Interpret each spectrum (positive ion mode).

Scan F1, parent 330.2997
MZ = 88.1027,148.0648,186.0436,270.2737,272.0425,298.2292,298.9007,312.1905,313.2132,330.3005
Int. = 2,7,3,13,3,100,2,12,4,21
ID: Ion formula C19H40NO3+; adduct and structure open. This scan alone may not settle the call. Much of the strong signal is not assigned to this ion. RT 599 s.

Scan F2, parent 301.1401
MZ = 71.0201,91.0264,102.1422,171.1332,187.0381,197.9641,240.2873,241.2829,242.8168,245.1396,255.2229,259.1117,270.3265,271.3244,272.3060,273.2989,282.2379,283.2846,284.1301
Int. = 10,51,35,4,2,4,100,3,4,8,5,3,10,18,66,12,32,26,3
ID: Ion formula C16H22NaO4+; adduct and structure open. Another ion of the same compound would help confirm this. Much of the strong signal is not assigned to this ion. RT 544 s.

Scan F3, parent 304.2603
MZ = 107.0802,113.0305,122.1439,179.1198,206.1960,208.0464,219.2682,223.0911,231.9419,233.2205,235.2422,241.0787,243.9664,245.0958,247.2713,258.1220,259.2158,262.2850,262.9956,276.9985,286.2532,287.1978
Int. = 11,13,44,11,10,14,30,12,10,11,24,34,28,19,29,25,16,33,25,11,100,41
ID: Ion formula C18H35NNaO+; adduct and structure open. Another ion of the same compound would help confirm this. Much of the strong signal is not assigned to this ion. RT 591 s.

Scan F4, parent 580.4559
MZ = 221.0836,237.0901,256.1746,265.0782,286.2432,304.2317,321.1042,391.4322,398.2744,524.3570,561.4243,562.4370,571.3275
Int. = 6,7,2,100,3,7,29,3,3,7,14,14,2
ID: Ion formula probably C34H62NO6+. This scan alone may not settle the call. Much of the strong signal is not assigned to this ion. RT 590 s.

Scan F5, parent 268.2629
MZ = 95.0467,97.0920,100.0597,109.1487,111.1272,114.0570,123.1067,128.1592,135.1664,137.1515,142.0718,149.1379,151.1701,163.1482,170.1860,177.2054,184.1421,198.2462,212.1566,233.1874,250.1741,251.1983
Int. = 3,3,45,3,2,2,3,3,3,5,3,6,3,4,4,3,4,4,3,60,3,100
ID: Ion formula C17H34NO+; adduct and structure open. This scan alone may not settle the call. Much of the strong signal is not assigned to this ion. RT 518 s.

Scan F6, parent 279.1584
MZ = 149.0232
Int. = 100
annotation = C8H5O3+
ID: C16H23O4+; most likely C16H22O4 as [M+H]+. No structure assigned. Estimated probability 0.99. RT 549 s.
Ranked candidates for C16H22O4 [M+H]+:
- 30% Dibutyl phthalate, CCCCOC(=O)c1ccccc1C(=O)OCCCC
- 7% Diisobutyl phthalate, CC(C)COC(=O)c1ccccc1C(=O)OCC(C)C
- 5% MEHP, CCCCC(CC)COC(=O)c1ccccc1C(=O)O
- 58% none of these

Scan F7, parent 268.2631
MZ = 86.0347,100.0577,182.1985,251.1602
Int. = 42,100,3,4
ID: Ion formula probably C17H34NO+. This scan alone may not settle the call. Much of the strong signal is not assigned to this ion. RT 558 s.

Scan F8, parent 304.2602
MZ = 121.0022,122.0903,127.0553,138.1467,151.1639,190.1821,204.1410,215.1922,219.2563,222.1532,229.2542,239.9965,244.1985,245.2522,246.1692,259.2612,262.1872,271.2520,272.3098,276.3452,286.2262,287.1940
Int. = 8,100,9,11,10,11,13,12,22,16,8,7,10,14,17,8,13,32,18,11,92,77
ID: Ion formula C18H35NNaO+; adduct and structure open. Another ion of the same compound would help confirm this. RT 565 s.

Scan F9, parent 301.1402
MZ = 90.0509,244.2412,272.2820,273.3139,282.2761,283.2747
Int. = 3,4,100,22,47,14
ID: Ion formula C16H22NaO4+; adduct and structure open. Another ion of the same compound would help confirm this. Much of the strong signal is not assigned to this ion. RT 492 s.

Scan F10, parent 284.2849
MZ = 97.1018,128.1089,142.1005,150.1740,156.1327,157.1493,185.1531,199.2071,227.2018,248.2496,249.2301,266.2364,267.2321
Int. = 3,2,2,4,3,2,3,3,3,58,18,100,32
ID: Ion formula probably C18H36NO+. The selected precursor is its M+2 isotope peak. RT 572 s.

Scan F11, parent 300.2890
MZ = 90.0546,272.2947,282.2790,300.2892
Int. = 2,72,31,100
annotation = -,C17H38NO+ (CO lost),C18H36NO+ (H2O lost),C18H38NO2+ (precursor)
ID: C18H38NO2+; most likely C18H37NO2 as [M+H]+. No structure assigned. Estimated probability 0.77. RT 517 s.

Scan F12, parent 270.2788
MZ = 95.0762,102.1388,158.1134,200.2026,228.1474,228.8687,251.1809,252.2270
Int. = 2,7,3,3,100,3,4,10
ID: Ion formula probably C17H36NO+. This scan alone may not settle the call. Much of the strong signal is not assigned to this ion. RT 586 s.

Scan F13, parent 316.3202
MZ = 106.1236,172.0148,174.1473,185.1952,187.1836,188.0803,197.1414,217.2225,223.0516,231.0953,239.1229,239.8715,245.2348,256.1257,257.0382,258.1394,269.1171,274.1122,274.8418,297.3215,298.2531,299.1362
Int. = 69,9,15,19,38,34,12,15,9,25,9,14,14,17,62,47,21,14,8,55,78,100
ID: Ion formula probably C19H42NO2+. RT 582 s.

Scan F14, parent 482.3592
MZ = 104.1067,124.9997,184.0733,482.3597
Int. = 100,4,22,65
annotation = C5H14NO+,C2H6O4P+,C5H15NO4P+,C24H53NO6P+ (precursor)
ID: Probably LPC O-16:0, C24H52NO6P, as [M+H]+. Estimated probability 0.84. RT 487 s.

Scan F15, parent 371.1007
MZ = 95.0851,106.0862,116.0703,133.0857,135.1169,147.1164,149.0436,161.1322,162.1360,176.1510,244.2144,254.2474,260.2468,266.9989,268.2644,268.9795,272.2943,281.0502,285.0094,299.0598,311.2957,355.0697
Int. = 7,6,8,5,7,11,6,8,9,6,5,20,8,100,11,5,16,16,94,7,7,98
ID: By mass alone: 161.1322 C12H17+, 147.1164 C11H15+, 135.1169 C10H15+, 133.0857 C6H13O3+, 116.0703 C5H10NO2+, 106.0862 C4H12NO2+, 95.0851 C7H11+. Formula: undetermined. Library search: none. RT 523 s.

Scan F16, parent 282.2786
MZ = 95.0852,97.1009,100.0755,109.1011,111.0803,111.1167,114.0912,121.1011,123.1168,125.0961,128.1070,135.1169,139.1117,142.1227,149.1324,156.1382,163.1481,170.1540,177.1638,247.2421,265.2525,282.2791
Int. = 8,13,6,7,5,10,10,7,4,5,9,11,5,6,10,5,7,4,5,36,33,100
annotation = C7H11+,C7H13+,C5H10NO+,C8H13+,C7H11O+,C8H15+,C6H12NO+,C9H13+,C9H15+,C8H13O+,C7H14NO+,C10H15+,C9H15O+,C8H16NO+,C11H17+,C9H18NO+,-,C10H20NO+,-,C18H31+ (H2O + NH3 lost),C18H33O+ (NH3 lost),C18H36NO+ (precursor)
ID: A weak lead: FA 18:1 amide, C18H35NO, [M+H]+. Estimated probability 0.61. RT 575 s.

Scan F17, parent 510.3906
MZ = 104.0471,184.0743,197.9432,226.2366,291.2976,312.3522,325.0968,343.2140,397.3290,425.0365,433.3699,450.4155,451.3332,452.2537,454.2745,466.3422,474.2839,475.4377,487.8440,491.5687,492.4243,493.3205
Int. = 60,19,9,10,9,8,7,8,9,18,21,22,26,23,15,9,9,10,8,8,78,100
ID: Ion formula probably C26H57NO6P+. Much of the strong signal is not assigned to this ion. RT 595 s.

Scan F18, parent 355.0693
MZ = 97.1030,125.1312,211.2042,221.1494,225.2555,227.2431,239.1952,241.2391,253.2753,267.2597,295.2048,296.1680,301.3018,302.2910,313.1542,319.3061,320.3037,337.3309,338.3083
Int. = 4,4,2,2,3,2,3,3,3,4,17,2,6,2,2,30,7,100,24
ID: Likely siloxane background ion. This scan alone may not settle the call. Estimated probability 0.93. RT 525 s.

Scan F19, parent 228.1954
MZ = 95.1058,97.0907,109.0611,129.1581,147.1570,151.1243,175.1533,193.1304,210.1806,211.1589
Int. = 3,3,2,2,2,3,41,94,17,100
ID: Ion formula probably C13H26NO2+. This scan alone may not settle the call. Much of the strong signal is not assigned to this ion. RT 580 s.

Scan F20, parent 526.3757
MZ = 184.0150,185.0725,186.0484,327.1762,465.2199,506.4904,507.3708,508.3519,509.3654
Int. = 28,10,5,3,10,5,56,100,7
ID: Ion formula probably C26H55NO7P+. Likely class: Glycerophospholipids. The selected precursor is its M+2 isotope peak. Estimated probability 0.88. RT 547 s.

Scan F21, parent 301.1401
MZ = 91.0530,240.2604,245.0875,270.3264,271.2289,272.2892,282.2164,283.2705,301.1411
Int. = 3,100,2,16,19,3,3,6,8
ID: Ion formula C16H22NaO4+; adduct and structure open. This scan alone may not settle the call. Much of the strong signal is not assigned to this ion. RT 564 s.

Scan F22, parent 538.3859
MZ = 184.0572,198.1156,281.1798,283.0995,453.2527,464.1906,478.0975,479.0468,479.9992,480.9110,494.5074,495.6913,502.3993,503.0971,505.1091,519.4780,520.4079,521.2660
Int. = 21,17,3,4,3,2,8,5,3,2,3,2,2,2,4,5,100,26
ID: Ion formula probably C27H57NO7P+. Much of the strong signal is not assigned to this ion. RT 600 s.

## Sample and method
Species: Homo sapiens
Method: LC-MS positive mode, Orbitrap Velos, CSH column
Material: plasma
Extract: modified Folch chloroform/methanol
Data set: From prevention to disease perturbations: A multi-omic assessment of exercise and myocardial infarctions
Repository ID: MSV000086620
